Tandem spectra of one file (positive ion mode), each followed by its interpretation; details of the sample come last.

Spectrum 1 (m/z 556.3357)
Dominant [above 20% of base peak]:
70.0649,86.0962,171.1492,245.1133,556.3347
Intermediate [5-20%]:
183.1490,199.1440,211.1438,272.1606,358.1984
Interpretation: C26H46N5O8+; most likely C26H45N5O8 as [M+H]+. No structure assigned. Confidence 0.76. Eluted at 328 s.
Fragment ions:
556.3347 C26H46N5O8+ (precursor)
272.1606 C12H22N3O4+
245.1133 C10H17N2O5+
211.1438 C11H19N2O2+
199.1440 C10H19N2O2+
183.1490 C10H19N2O+
171.1492 C9H19N2O+
86.0962 C5H12N+
70.0649 C4H8N+

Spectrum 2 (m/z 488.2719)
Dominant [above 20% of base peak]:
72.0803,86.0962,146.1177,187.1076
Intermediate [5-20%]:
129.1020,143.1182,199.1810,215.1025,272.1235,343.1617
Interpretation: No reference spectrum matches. Tentative formulas, best first: C21H38N5O8+, score 0.18. Low-mass fragments fit 146.1177 C7H16NO2+, 143.1182 C7H15N2O+, 129.1020 C6H13N2O+, 86.0962 C5H12N+, 72.0803 C4H10N+. Possible markers: 86.0962 (leucine or isoleucine immonium). Eluted at 350 s.

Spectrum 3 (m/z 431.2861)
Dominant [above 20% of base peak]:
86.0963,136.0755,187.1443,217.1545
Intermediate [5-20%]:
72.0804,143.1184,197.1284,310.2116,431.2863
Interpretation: Best ion formula, uncertain: C20H39N4O6+. Confidence 0.58. Eluted at 360 s.
Fragment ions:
431.2863 C20H39N4O6+ (precursor)
310.2116 C16H28N3O3+ (C4H11NO3 lost)
217.1545 C10H21N2O3+
197.1284 C10H17N2O2+
187.1443 C9H19N2O2+
143.1184 C7H15N2O+
136.0755 C8H10NO+
86.0963 C5H12N+
72.0804 C4H10N+

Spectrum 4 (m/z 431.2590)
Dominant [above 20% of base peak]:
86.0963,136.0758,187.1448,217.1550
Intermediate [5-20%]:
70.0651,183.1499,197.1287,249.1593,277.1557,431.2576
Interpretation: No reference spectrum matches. Formula: undetermined. Low-mass fragments fit 136.0758 C8H10NO+, 86.0963 C5H12N+, 70.0651 C4H8N+. Possible markers: 136.0758 (tyrosine immonium), 86.0963 (leucine or isoleucine immonium), 70.0651 (proline immonium). Eluted at 362 s.

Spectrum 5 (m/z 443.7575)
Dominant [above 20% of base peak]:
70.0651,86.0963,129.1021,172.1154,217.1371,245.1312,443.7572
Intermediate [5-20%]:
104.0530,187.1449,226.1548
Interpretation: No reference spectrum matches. Formula: undetermined. Low-mass fragments fit 129.1021 C6H13N2O+, 86.0963 C5H12N+, 70.0651 C4H8N+. Possible markers: 86.0963 (leucine or isoleucine immonium), 70.0651 (proline immonium). Eluted at 369 s.

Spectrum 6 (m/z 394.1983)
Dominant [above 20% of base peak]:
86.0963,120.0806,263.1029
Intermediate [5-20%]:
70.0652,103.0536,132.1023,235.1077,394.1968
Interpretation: Tentatively Leu-Asp-Phe, CC(C)CC(N)C(=O)NC(CC(=O)O)C(=O)NC(Cc1ccccc1)C(=O)O or a related isomer (C19H27N3O6, [M+H]+). Confidence 0.53. Eluted at 371 s.
Fragment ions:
394.1968 C19H28N3O6+ (precursor)
263.1029 C13H15N2O4+ (C6H13NO2 lost)
235.1077 C12H15N2O3+ (C7H13NO3 lost)
132.1023 C6H14NO2+
120.0806 C8H10N+
103.0536 C8H7+
86.0963 C5H12N+
70.0652 C4H8N+

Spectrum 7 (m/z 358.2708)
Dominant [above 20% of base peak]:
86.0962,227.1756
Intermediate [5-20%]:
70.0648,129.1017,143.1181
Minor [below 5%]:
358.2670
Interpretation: C18H36N3O4+; most likely C18H35N3O4 as [M+H]+. No structure assigned. Confidence 0.75. Eluted at 378 s.
Chance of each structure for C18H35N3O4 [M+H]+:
Leu-leu-leu, CC(C)CC(N)C(=O)NC(CC(C)C)C(=O)NC(CC(C)C)C(=O)O, p=0.27
Ile-Ile-Ile, CCC(C)C(N)C(=O)NC(C(=O)NC(C(=O)O)C(C)CC)C(C)CC, p=0.14
Leu-Ile-Leu, CCC(C)C(NC(=O)C(N)CC(C)C)C(=O)NC(CC(C)C)C(=O)O, p=0.11
Leu-Ile-Ile, CCC(C)C(NC(=O)C(NC(=O)C(N)CC(C)C)C(C)CC)C(=O)O, p=0.08
Ile-Leu-Leu, CCC(C)C(N)C(=O)NC(CC(C)C)C(=O)NC(CC(C)C)C(=O)O, p=0.08
something else, p=0.32
Fragment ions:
358.2670 C18H36N3O4+ (precursor)
227.1756 C12H23N2O2+ (C6H13NO2 lost)
143.1181 C7H15N2O+
129.1017 C6H13N2O+
86.0962 C5H12N+
70.0648 C4H8N+

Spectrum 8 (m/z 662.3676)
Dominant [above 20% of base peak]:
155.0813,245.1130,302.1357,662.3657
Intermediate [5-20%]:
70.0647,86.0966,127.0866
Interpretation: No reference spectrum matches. Formula: undetermined. Low-mass fragments fit 155.0813 C7H11N2O2+, 127.0866 C6H11N2O+, 86.0966 C5H12N+, 70.0647 C4H8N+. Possible markers: 86.0966 (leucine or isoleucine immonium), 70.0647 (proline immonium). Eluted at 398 s.

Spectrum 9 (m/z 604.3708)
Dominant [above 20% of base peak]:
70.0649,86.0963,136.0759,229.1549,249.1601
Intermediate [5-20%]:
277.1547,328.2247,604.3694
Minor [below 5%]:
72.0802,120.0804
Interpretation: Tentatively CCC(C)C(NC(=O)C(N)Cc1ccc(O)cc1)C(=O)NC(C(=O)N1CCCC1C(=O)NC(CC(C)C)C(=O)O)C(C)C or a related isomer (C31H49N5O7, [M+H]+). Class: Polypeptides. Confidence 0.52. Eluted at 426 s.
Chance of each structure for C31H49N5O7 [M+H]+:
CCC(C)C(NC(=O)C(N)Cc1ccc(O)cc1)C(=O)NC(C(=O)N1CCCC1C(=O)NC(CC(C)C)C(=O)O)C(C)C, p=0.10
something else, p=0.90
Fragment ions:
604.3694 C31H50N5O7+ (precursor)
277.1547 C15H21N2O3+
249.1601 C14H21N2O2+
229.1549 C11H21N2O3+
136.0759 C8H10NO+
120.0804 C8H10N+
86.0963 C5H12N+
72.0802 C4H10N+
70.0649 C4H8N+

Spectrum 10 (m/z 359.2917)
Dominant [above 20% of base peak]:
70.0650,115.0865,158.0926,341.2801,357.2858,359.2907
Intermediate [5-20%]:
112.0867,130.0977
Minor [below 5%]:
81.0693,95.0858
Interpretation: The ion is C19H39N2O4+. Confidence 1.00. Eluted at 616 s.
Fragment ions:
341.2801 C19H37N2O3+ (H2O lost)
115.0865 C5H11N2O+
95.0858 C7H11+
81.0693 C6H9+
70.0650 C4H8N+

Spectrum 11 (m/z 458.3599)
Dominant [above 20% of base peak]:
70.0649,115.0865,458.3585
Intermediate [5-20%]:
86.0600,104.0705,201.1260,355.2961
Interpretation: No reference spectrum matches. Tentative formulas, best first: C24H48N3O5+, score 0.46. Low-mass fragments fit 115.0865 C5H11N2O+, 104.0705 C4H10NO2+, 86.0600 C4H8NO+, 70.0649 C4H8N+. Possible markers: 70.0649 (proline immonium). Eluted at 641 s.

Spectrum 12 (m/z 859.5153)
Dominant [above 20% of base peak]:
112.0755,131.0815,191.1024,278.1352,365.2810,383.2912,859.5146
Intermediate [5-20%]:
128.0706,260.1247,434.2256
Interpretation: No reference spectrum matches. Formula: undetermined. Low-mass fragments fit 131.0815 C5H11N2O2+, 128.0706 C6H10NO2+, 112.0755 C6H10NO+. Eluted at 643 s.

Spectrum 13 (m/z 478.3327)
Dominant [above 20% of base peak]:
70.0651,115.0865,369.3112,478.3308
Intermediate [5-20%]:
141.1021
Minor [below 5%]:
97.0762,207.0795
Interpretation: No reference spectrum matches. Formula: undetermined. Low-mass fragments fit 141.1021 C7H13N2O+, 115.0865 C5H11N2O+, 70.0651 C4H8N+. Possible markers: 70.0651 (proline immonium). Eluted at 651 s.

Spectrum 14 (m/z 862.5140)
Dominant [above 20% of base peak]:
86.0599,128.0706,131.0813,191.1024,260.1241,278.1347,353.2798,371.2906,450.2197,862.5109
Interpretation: C39H72N7O14+; most likely C39H71N7O14 as [M+H]+. No structure assigned. Confidence 0.82. Eluted at 654 s.
Chance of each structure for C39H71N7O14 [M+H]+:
CCCCCCCCCCCCC(O)CC(=O)NC(CCCN(O)C(C)=O)C(=O)NC(CCCN(O)C(C)=O)C(=O)NC(CO)C(=O)NC(CCCN(O)C(C)=O)C(=O)O (in silico), p=0.15
something else, p=0.85
Fragment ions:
862.5109 C39H72N7O14+ (precursor)
353.2798 C20H37N2O3+
260.1241 C10H18N3O5+
191.1024 C7H15N2O4+
131.0813 C5H11N2O2+
128.0706 C6H10NO2+
86.0599 C4H8NO+

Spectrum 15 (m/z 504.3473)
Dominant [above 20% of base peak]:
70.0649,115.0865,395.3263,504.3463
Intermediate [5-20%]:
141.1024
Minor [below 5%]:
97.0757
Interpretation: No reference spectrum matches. Tentative formulas, best first: C25H50N3O5S+, score 0.11. Low-mass fragments fit 141.1024 C7H13N2O+, 115.0865 C5H11N2O+, 70.0649 C4H8N+. Possible markers: 70.0649 (proline immonium). Eluted at 673 s.

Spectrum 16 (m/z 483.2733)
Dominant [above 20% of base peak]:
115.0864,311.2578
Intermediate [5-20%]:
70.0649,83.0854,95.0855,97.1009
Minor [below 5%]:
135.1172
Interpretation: A weak lead: LPG 16:1, C22H43O9P, [M+H]+. Confidence 0.52. Eluted at 680 s.
Fragment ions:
311.2578 C19H35O3+ (C3H9O6P lost)
135.1172 C10H15+
97.1009 C7H13+
95.0855 C7H11+
83.0854 C6H11+

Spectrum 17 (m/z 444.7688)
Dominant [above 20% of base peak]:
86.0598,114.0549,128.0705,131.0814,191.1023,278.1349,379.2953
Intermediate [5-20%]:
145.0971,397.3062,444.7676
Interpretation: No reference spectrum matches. Formula: undetermined. Low-mass fragments fit 145.0971 C6H13N2O2+, 131.0814 C5H11N2O2+, 128.0705 C6H10NO2+, 114.0549 C5H8NO2+, 86.0598 C4H8NO+. Eluted at 688 s.

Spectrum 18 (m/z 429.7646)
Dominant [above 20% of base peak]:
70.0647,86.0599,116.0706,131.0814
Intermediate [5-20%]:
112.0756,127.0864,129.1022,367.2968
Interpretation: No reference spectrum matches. Formula: undetermined. Low-mass fragments fit 131.0814 C5H11N2O2+, 129.1022 C6H13N2O+, 127.0864 C6H11N2O+, 116.0706 C5H10NO2+, 112.0756 C6H10NO+, 86.0599 C4H8NO+, 70.0647 C4H8N+. Possible markers: 70.0647 (proline immonium). Eluted at 701 s.

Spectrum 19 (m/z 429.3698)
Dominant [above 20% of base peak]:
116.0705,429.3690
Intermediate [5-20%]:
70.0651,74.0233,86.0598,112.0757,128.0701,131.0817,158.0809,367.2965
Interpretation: Best ion formula, uncertain: C24H49N2O4+. This scan alone may not settle the call. Confidence 0.71. Eluted at 702 s.
Fragment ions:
429.3690 C24H49N2O4+ (precursor)
367.2965 C21H39N2O3+ (C3H10O lost)
158.0809 C7H12NO3+
131.0817 C5H11N2O2+
128.0701 C6H10NO2+
116.0705 C5H10NO2+
112.0757 C6H10NO+
86.0598 C4H8NO+
74.0233 C2H4NO2+
70.0651 C4H8N+

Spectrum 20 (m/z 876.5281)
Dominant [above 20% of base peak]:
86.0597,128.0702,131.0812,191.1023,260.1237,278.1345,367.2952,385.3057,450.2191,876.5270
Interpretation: C40H74N7O14+; most likely C40H73N7O14 as [M+H]+. No structure assigned. Confidence 0.89. Eluted at 703 s.
Chance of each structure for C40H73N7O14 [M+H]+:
CCCCCCCCCCCCCC(O)CC(=O)NC(CCCN(O)C(C)=O)C(=O)NC(CCCN(O)C(C)=O)C(=O)NC(CO)C(=O)NC(CCCN(O)C(C)=O)C(=O)O (in silico), p=0.20
something else, p=0.80
Fragment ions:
876.5270 C40H74N7O14+ (precursor)
367.2952 C21H39N2O3+
278.1345 C10H20N3O6+
260.1237 C10H18N3O5+
191.1023 C7H15N2O4+
131.0812 C5H11N2O2+
128.0702 C6H10NO2+
86.0597 C4H8NO+

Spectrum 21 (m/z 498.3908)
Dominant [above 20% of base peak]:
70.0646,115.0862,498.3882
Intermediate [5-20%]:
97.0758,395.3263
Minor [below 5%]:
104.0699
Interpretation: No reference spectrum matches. Tentative formulas, best first: C27H52N3O5+, score 0.62. Top candidate: [M+H]+ of C27H51N3O5. If C27H52N3O5+: fragment formulas: 395.3263 C23H43N2O3+, 115.0862 C5H11N2O+, 104.0699 C4H10NO2+, 97.0758 C5H9N2+, 70.0646 C4H8N+. Eluted at 705 s.

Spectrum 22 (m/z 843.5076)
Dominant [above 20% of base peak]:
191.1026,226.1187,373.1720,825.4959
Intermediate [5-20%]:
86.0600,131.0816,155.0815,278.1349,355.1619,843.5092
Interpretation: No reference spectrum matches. Formula: undetermined. Losses from the precursor: H2O to 825.4959. Low-mass fragments fit 155.0815 C7H11N2O2+, 131.0816 C5H11N2O2+, 86.0600 C4H8NO+. Eluted at 717 s.

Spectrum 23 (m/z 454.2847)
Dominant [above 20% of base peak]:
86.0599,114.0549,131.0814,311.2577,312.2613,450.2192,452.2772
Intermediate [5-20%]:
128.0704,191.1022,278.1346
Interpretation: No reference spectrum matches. Formula: undetermined. Low-mass fragments fit 131.0814 C5H11N2O2+, 128.0704 C6H10NO2+, 114.0549 C5H8NO2+, 86.0599 C4H8NO+. Eluted at 719 s.

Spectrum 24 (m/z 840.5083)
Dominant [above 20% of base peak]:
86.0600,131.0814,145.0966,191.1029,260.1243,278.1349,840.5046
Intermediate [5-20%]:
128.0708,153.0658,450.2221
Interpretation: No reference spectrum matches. Formula: undetermined. Low-mass fragments fit 153.0658 C7H9N2O2+, 145.0966 C6H13N2O2+, 131.0814 C5H11N2O2+, 128.0708 C6H10NO2+, 86.0600 C4H8NO+. Eluted at 747 s.

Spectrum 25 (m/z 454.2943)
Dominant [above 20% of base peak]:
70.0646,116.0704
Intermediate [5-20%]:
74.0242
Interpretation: Best ion formula, uncertain: C21H45NO7P+. This scan alone may not settle the call. Confidence 0.62. Eluted at 787 s.
Fragment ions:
116.0704 C5H10NO2+
74.0242 C2H4NO2+
70.0646 C4H8N+

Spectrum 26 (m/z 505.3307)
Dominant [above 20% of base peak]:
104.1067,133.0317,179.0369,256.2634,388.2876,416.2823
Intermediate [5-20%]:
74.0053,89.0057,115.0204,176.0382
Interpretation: C25H49N2O6S+; most likely C25H48N2O6S as [M+H]+. No structure assigned. Confidence 0.77. Eluted at 816 s.
Chance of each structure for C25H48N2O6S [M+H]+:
CCCCCCCCCCCCCCCC(=O)NC(CSCC(O)CO)C(=O)NC(C)C(=O)O (in silico), p=0.15
something else, p=0.85
Fragment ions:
416.2823 C22H42NO4S+ (C3H7NO2 lost)
388.2876 C21H42NO3S+ (C4H7NO3 lost)
256.2634 C16H34NO+
179.0369 C6H11O4S+
176.0382 C6H10NO3S+
133.0317 C5H9O2S+
115.0204 C5H7OS+
104.1067 C5H14NO+
89.0057 C3H5OS+
74.0053 C2H4NS+

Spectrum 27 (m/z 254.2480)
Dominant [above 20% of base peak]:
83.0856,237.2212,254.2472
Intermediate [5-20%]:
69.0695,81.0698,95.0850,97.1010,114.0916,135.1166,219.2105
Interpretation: C16H32NO+; most likely C16H31NO as [M+H]+. No structure assigned. Confidence 0.78. Eluted at 856 s.
Fragment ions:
254.2472 C16H32NO+ (precursor)
237.2212 C16H29O+ (NH3 lost)
219.2105 C16H27+ (H2O + NH3 lost)
135.1166 C10H15+ (C6H17NO lost)
114.0916 C6H12NO+ (C10H20 lost)
97.1010 C7H13+ (C9H19NO lost)
95.0850 C7H11+ (C9H21NO lost)
83.0856 C6H11+ (C10H21NO lost)
81.0698 C6H9+ (C10H23NO lost)
69.0695 C5H9+ (C11H23NO lost)

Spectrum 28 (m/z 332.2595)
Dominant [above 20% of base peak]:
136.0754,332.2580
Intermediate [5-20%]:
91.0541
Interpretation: The ion is C21H34NO2+. Confidence 0.94. Eluted at 872 s.
Chance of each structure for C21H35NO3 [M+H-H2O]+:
CCCCCCCCCCCCC(=O)NCC(O)c1ccc(O)cc1 (in silico), p=0.12
something else, p=0.88
Fragment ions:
332.2580 C21H34NO2+ (precursor)
136.0754 C8H10NO+ (C13H24O lost)
91.0541 C7H7+

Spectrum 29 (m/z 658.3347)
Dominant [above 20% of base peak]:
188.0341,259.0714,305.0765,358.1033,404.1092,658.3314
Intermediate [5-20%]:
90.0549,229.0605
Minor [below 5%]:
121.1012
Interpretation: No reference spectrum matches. Tentative formulas, best first: C34H48N3O10+, score 0.22. Low-mass fragments fit 90.0549 C3H8NO2+. Eluted at 934 s.

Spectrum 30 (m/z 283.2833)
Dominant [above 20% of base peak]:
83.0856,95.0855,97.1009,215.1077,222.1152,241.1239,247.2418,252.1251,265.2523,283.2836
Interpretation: Best ion formula, uncertain: C18H36NO+. The selected precursor is its M+1 isotope peak. Eluted at 946 s.

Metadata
Source: Vibrio
Instrument: impact II
Extract: Lyophilized
Strain: Of-T7-21
Medium: agar
Project: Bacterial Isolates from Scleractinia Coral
